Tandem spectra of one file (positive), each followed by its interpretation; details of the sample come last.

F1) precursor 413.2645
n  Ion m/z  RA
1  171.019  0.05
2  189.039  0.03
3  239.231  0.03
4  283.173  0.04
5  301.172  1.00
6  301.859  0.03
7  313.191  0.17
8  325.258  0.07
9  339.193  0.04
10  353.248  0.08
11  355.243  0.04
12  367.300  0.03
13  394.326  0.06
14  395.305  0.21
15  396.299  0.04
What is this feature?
Tentative composition C24H38NaO4+. A better scan would help confirm this. Elutes at 1527 s.

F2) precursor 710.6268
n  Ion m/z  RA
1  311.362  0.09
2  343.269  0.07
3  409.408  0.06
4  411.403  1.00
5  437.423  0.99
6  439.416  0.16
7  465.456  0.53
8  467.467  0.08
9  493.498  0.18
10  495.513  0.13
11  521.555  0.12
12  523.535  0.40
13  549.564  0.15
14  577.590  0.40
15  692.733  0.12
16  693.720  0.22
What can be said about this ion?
The ion is C43H84NO6+. A better scan would help confirm this. Elutes at 1529 s.

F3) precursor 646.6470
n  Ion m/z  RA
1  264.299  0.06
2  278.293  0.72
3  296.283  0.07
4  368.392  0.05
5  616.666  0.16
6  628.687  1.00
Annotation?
The ion is C43H84NO2+. A better scan would help confirm this. Some main peaks are unassigned, so the spectrum may be mixed. Elutes at 1535 s.

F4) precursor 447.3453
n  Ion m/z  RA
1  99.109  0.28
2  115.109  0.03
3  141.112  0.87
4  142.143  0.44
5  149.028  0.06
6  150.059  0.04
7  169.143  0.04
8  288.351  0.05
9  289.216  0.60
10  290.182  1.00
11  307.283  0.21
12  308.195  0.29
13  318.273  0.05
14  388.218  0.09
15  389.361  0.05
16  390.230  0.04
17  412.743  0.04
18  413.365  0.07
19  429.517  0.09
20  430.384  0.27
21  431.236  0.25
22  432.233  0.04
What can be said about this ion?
Tentative composition C28H47O4+. Some main peaks are unassigned, so the spectrum may be mixed. Elutes at 1540 s.

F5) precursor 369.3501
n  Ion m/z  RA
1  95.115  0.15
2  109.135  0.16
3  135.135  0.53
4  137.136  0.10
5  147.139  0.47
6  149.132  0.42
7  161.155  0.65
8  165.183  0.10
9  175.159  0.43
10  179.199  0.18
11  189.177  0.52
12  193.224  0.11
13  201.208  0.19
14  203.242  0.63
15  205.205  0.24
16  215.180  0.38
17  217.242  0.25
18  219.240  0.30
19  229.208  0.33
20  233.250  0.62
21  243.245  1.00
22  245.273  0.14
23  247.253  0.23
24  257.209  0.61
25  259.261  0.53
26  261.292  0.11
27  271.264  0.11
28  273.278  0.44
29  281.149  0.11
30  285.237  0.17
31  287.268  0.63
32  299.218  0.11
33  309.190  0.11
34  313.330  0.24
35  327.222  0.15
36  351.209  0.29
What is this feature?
Tentative composition C27H45+. A better scan would help confirm this. Some main peaks are unassigned, so the spectrum may be mixed. Elutes at 1551 s.

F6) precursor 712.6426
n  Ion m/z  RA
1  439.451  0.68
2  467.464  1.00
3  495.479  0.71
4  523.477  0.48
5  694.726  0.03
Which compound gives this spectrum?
Tentative composition C43H86NO6+. Elutes at 1558 s.

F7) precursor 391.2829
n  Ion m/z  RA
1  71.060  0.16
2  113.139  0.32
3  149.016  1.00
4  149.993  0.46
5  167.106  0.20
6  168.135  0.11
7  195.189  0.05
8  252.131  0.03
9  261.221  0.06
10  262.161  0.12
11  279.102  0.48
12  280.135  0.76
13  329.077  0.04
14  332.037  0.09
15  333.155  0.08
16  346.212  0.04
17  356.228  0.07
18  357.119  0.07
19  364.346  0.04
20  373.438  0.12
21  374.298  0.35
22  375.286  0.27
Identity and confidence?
Tentative composition C24H39O4+. Some main peaks are unassigned, so the spectrum may be mixed. Elutes at 1573 s.

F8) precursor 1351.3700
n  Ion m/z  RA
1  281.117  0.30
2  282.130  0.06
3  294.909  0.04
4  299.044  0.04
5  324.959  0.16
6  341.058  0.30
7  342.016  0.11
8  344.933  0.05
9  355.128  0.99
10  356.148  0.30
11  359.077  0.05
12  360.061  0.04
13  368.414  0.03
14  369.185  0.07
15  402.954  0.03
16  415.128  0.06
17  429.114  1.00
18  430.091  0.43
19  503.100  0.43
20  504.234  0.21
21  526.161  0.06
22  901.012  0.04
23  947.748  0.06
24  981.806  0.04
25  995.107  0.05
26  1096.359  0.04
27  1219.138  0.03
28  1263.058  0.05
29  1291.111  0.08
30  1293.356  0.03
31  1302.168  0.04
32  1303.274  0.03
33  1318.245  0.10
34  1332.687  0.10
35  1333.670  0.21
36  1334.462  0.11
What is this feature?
Likely siloxane background ion. A better scan would help confirm this. Estimated probability 0.93. Elutes at 1593 s.

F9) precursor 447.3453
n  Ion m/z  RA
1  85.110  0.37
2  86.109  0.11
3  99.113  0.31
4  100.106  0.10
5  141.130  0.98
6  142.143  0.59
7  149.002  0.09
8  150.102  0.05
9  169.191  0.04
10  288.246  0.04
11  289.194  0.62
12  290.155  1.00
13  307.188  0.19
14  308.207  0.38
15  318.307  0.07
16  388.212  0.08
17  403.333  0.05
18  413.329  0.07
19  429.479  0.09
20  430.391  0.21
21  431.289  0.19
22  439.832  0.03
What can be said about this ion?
Tentative composition C28H47O4+. Some main peaks are unassigned, so the spectrum may be mixed. Elutes at 1596 s.

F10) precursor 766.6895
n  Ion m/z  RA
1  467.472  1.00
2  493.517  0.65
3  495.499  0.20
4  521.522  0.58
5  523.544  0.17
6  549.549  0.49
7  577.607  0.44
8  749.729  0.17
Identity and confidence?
Tentative composition C47H92NO6+. A better scan would help confirm this. Elutes at 1598 s.

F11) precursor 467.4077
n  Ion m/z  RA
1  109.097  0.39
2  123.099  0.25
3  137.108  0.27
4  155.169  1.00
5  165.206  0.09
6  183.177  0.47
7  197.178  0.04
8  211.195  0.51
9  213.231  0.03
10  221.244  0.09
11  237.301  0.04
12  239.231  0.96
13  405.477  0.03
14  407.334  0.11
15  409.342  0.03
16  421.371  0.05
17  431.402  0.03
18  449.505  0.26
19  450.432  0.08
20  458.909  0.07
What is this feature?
Tentative composition C29H55O4+. A better scan would help confirm this. Elutes at 1602 s.

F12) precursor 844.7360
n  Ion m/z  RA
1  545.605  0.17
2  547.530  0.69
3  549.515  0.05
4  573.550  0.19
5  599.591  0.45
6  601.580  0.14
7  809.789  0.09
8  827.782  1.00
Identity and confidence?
The ion is C53H98NO6+. A better scan would help confirm this. Elutes at 1607 s.

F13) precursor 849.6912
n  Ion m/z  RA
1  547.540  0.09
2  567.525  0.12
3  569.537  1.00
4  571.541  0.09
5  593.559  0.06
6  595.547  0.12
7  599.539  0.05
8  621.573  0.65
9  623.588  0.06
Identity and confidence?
The ion is C53H94NaO6+. A better scan would help confirm this. Elutes at 1610 s.

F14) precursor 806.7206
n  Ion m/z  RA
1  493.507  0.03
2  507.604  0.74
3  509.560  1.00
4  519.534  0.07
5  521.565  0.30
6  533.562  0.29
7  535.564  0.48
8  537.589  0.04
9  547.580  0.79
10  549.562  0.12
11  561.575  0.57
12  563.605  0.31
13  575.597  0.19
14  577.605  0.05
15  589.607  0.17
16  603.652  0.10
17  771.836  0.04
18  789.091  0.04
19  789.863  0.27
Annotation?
Tentative composition C50H96NO6+. Elutes at 1618 s.

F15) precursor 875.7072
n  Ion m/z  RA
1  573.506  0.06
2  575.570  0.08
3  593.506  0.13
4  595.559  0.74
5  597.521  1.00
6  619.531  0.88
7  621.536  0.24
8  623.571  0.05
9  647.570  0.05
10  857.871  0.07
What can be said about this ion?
The ion is C55H96NaO6+. A better scan would help confirm this. Elutes at 1619 s.

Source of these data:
Organism: Homo sapiens
MS platform: LTQ Velos ETD
Material: blood plasma
Method: LC-MS/MS lipidomics, positive mode
Data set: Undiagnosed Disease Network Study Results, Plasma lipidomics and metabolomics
